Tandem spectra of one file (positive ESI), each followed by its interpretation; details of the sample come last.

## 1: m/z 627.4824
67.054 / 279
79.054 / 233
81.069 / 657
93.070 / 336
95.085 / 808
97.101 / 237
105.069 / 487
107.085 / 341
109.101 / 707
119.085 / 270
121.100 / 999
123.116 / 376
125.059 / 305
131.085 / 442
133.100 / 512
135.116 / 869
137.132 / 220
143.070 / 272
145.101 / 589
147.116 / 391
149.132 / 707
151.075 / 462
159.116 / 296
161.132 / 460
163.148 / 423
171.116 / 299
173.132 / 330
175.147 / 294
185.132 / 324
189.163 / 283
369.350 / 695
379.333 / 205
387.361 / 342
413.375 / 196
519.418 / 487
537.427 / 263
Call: C36H67O8+; most likely C36H66O8 as [M+H]+. No structure assigned. Estimated probability 0.83. tR 7.3 min.
Peak assignments: 537.427 = C36H57O3+ (H10O5 lost) | 387.361 = C27H47O+ | 189.163 = C14H21+ | 185.132 = C14H17+ | 175.147 = C13H19+ | 173.132 = C13H17+ | 171.116 = C13H15+ | 163.148 = C12H19+ | 161.132 = C12H17+ | 159.116 = C12H15+ | 151.075 = C9H11O2+ | 149.132 = C11H17+ | 147.116 = C11H15+ | 145.101 = C11H13+ | 143.070 = C7H11O3+ | 137.132 = C10H17+ | 135.116 = C10H15+ | 133.100 = C10H13+ | 131.085 = C10H11+ | 125.059 = C7H9O2+ | 123.116 = C9H15+ | 121.100 = C9H13+ | 119.085 = C9H11+ | 109.101 = C8H13+ | 107.085 = C8H11+ | 105.069 = C8H9+ | 97.101 = C7H13+ | 95.085 = C7H11+ | 93.070 = C7H9+ | 81.069 = C6H9+ | 79.054 = C6H7+ | 67.054 = C5H7+

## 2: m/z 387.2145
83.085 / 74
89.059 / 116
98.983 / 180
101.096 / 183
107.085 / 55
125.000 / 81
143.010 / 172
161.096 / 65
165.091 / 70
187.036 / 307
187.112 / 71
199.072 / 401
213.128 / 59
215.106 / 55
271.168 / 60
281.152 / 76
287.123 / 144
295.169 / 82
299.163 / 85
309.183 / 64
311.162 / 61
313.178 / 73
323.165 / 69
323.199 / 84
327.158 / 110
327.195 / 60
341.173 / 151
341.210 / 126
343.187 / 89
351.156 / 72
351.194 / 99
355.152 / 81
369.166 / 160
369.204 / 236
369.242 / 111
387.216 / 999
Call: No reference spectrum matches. Formula: undetermined. Fragments with one fitting formula: 165.091 C10H13O2+, 107.085 C8H11+, 101.096 C6H13O+, 89.059 C4H9O2+, 83.085 C6H11+. Commonly read as 89.059 (polyethylene glycol unit), though other structures fit. tR 7.4 min.

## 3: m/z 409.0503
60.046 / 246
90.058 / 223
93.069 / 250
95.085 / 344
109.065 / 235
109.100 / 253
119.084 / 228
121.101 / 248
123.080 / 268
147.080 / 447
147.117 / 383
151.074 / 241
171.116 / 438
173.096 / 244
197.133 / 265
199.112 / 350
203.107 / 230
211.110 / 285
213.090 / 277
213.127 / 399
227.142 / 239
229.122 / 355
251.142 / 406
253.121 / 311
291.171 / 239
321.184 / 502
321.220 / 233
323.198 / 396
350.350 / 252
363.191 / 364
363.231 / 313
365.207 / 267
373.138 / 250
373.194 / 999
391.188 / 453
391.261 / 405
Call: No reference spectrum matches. Formula: undetermined. Fragments with one fitting formula: 171.116 C13H15+, 123.080 C8H11O+, 121.101 C9H13+, 109.100 C8H13+, 109.065 C7H9O+, 95.085 C7H11+, 93.069 C7H9+. tR 8.4 min.

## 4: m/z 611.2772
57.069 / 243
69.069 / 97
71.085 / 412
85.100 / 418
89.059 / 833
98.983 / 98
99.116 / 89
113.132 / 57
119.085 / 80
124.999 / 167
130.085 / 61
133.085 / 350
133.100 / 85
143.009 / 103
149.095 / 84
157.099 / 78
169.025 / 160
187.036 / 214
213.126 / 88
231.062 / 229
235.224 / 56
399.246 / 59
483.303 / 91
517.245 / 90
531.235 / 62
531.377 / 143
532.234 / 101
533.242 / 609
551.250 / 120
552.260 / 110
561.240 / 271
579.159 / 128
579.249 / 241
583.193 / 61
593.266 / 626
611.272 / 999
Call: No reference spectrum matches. Candidate ion formulas, none certain: C34H44O8P+ (89% of fragment height). If right, neutral C34H43O8P, [M+H]+. If C34H44O8P+: main product ions: 593.266 C34H42O7P+, 579.249 C33H40O7P+, 561.240 C33H38O6P+, 533.242 C32H38O5P+, 231.062 C6H16O7P+, 213.126 C15H17O+, 187.036 C4H12O6P+, 169.025 C4H10O5P+, 149.095 C10H13O+, 143.009 C2H8O5P+, 133.100 C10H13+, 124.999 C2H6O4P+, 119.085 C9H11+, 113.132 C8H17+, 99.116 C7H15+, 98.983 H4O4P+, 85.100 C6H13+, 71.085 C5H11+, 69.069 C5H9+, 57.069 C4H9+. Mass differences fit H2O to 593.266, CH4O to 579.249. tR 10.6 min.

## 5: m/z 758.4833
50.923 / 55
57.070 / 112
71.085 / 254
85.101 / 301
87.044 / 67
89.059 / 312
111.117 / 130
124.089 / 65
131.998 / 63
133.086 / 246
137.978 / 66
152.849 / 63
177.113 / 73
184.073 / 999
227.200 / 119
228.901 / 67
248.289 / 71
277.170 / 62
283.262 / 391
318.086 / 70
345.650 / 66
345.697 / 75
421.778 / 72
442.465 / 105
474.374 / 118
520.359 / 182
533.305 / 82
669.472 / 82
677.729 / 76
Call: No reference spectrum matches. Formula: undetermined. Fragments with one fitting formula: 133.086 C6H13O3+, 89.059 C4H9O2+, 87.044 C4H7O2+, 85.101 C6H13+, 71.085 C5H11+, 57.070 C4H9+. Commonly read as 133.086 (polyethylene glycol unit), 89.059 (polyethylene glycol unit), though other structures fit. tR 10.8 min.

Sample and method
Source given for the study: environmental samples
Mass spectrometer: LTQ Orbitrap Elite
Run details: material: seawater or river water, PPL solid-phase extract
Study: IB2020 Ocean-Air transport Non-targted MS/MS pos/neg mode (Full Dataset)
